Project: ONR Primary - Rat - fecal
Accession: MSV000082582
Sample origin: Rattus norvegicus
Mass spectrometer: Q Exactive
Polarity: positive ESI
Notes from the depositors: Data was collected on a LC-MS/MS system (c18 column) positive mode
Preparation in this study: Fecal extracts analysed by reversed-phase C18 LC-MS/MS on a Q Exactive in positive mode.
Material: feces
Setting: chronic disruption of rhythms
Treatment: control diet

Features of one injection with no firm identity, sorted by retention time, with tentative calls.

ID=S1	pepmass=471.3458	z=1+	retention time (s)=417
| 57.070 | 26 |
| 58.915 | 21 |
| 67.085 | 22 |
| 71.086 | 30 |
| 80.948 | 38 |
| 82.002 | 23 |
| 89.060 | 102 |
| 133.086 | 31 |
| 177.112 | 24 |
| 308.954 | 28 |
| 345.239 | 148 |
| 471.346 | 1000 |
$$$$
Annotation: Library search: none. No formula scored well. Low-mass fragments fit 133.086 C6H13O3+, 89.060 C4H9O2+, 71.086 C5H11+, 57.070 C4H9+. Commonly read as 133.086 (polyethylene glycol unit), 89.060 (polyethylene glycol unit), though other structures fit.

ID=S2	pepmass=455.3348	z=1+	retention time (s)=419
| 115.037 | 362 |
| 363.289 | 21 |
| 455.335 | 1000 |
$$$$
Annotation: Ion C24H48NaO6+, likely [M+Na]+ of C24H48O6; structure open. Confidence 1.00.

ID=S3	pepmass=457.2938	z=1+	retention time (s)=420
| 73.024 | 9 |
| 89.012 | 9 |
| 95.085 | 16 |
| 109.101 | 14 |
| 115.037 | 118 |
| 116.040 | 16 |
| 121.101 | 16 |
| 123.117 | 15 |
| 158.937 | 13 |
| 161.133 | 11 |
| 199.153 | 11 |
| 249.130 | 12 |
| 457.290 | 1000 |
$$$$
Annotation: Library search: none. No formula scored well. Low-mass fragments fit 161.133 C12H17+, 123.117 C9H15+, 121.101 C9H13+, 95.085 C7H11+.

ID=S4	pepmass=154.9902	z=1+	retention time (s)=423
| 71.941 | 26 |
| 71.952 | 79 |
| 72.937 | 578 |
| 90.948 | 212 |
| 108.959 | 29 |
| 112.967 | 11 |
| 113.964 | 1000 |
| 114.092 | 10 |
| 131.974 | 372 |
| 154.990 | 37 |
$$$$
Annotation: Likely inorganic or metal-containing ion. Confidence 0.80.

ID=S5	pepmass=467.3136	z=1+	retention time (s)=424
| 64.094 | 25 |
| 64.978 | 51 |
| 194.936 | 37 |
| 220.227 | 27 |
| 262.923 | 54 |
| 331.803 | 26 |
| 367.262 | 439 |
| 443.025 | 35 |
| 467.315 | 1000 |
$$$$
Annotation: [M+H]+ of C23H47O7P; a weak lead is CCCCCCCCCCCCCCCCCCOCC(COP(=O)(O)C(=O)O)OC or something close to it. A better scan would help confirm this. Confidence 0.54.
Candidates for C23H47O7P [M+H]+, with the chance of each: CCCCCCCCCCCCCCCCCCOCC(COP(=O)(O)C(=O)O)OC, p=0.54; not listed, p=0.46

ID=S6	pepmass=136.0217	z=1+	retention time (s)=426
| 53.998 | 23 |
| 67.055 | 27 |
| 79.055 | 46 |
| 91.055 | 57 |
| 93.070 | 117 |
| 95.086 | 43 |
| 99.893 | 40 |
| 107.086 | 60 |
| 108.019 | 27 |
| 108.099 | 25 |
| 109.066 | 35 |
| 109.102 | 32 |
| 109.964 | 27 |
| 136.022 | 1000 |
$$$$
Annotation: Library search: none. No formula scored well.

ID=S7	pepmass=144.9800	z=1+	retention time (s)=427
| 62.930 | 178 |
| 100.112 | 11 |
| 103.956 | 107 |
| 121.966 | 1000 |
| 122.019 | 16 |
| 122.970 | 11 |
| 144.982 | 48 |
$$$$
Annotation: Likely inorganic or metal-containing ion. A better scan would help confirm this. Confidence 0.78.

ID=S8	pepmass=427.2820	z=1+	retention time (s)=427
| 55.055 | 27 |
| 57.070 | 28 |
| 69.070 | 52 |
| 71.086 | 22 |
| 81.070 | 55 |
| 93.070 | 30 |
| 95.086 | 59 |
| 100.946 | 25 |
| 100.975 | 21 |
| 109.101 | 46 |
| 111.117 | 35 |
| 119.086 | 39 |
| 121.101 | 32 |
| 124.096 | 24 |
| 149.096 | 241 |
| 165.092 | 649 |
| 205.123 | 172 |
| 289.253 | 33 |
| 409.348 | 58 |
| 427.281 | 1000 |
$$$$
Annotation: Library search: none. Formula candidates: C25H40NaO4+ 0.19. Low-mass fragments fit 165.092 C10H13O2+, 149.096 C10H13O+, 95.086 C7H11+, 81.070 C6H9+, 69.070 C5H9+.
